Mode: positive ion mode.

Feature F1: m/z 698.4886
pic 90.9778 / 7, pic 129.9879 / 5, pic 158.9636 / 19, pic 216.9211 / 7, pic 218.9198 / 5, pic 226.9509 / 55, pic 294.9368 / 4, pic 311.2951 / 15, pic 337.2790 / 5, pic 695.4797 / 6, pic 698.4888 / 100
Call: Formula candidates: C35H74NO8P2+ (score 0.13, explains 55%). RT = 618 s

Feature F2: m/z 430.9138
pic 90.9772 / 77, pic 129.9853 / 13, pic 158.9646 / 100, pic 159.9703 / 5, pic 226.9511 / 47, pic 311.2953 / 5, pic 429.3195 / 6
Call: Likely salt cluster ion: C6H6O12Na7+. Confidence 0.84. RT = 631 s

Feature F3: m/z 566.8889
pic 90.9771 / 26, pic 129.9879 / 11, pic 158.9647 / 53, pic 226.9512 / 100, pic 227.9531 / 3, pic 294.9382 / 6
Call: Reads as inorganic or metal-containing ion. Confidence 0.80. RT = 632 s

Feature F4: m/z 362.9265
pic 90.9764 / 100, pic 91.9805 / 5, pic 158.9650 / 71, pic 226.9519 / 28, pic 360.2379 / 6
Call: Reads as inorganic or metal-containing ion. Confidence 0.80. RT = 636 s

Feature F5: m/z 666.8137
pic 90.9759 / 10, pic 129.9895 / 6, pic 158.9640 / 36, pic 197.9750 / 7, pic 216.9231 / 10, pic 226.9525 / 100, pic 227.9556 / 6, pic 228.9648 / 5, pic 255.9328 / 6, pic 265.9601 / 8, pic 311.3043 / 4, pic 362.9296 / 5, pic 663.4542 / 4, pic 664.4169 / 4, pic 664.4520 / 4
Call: Reads as inorganic or metal-containing ion. Confidence 0.80. RT = 637 s

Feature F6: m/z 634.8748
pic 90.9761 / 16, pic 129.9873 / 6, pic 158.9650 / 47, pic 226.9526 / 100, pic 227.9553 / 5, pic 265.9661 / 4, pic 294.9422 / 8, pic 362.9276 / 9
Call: Reads as inorganic or metal-containing ion. Confidence 0.80. RT = 638 s

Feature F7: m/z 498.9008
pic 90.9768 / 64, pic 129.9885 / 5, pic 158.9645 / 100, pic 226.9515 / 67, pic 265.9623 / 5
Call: Likely salt cluster ion: C7H3O10F6Na6+. Confidence 0.96. RT = 648 s

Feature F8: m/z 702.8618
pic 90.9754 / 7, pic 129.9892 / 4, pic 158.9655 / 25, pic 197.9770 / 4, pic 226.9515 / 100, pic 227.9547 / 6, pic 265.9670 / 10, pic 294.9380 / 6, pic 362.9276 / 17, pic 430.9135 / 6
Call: Likely salt cluster ion: C7H14O21P2Na9+. This scan alone may not settle the call. Confidence 0.72. RT = 653 s

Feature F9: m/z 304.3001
pic 80.0496 / 11 C5H6N+, pic 129.9890 / 10, pic 304.3007 / 100 C21H38N+ (precursor)
Call: [M]+ of C21H38N: Cetylpyridinium, CCCCCCCCCCCCCCCC[n+]1ccccc1, or an isomer much like it. Confidence 0.91. RT = 654 s.
Ranked candidates for C21H38N [M]+: Cetylpyridinium, CCCCCCCCCCCCCCCC[n+]1ccccc1 91% | other 9%

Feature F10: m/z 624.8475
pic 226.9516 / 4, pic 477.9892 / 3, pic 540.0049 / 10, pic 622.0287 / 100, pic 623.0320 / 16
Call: Reads as inorganic or metal-containing ion. This scan alone may not settle the call. Confidence 0.78. RT = 660 s

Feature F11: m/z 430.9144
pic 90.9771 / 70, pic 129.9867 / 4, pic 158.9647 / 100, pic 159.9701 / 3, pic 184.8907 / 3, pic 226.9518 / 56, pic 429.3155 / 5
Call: Likely salt cluster ion: C6H6O12Na7+. Confidence 0.84. RT = 661 s

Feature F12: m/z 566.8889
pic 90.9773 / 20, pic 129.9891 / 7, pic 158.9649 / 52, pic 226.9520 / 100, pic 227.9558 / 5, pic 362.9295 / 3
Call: Reads as inorganic or metal-containing ion. Confidence 0.80. RT = 661 s

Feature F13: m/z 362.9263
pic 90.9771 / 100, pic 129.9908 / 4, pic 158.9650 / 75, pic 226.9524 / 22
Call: Reads as inorganic or metal-containing ion. Confidence 0.80. RT = 666 s

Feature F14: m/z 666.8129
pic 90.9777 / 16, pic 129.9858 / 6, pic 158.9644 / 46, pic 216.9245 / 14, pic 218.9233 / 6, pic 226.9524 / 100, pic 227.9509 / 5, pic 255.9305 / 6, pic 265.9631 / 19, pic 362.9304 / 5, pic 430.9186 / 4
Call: Reads as inorganic or metal-containing ion. Confidence 0.80. RT = 668 s

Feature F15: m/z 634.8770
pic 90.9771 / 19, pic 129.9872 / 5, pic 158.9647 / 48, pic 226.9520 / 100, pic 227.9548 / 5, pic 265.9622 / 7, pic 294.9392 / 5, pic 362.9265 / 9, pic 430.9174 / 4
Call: Reads as inorganic or metal-containing ion. Confidence 0.80. RT = 672 s

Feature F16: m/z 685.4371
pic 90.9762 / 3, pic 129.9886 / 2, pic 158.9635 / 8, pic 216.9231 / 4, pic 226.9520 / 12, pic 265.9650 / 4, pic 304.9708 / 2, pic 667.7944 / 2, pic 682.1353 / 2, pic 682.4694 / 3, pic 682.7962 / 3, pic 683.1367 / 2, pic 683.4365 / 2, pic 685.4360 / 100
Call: The ion is C42H63NaO4P+. Another ion of the same compound would help confirm this. RT = 677 s

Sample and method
Organism or sample type: Mus musculus
Mass spectrometer: impact
Preparation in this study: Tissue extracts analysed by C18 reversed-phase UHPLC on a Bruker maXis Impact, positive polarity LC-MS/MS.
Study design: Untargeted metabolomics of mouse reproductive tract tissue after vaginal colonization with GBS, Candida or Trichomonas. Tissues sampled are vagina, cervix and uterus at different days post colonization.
Material: vagina
Treatment: Candida colonization
Method: C18 RP-UHPLC positive maXis Impact
Tags: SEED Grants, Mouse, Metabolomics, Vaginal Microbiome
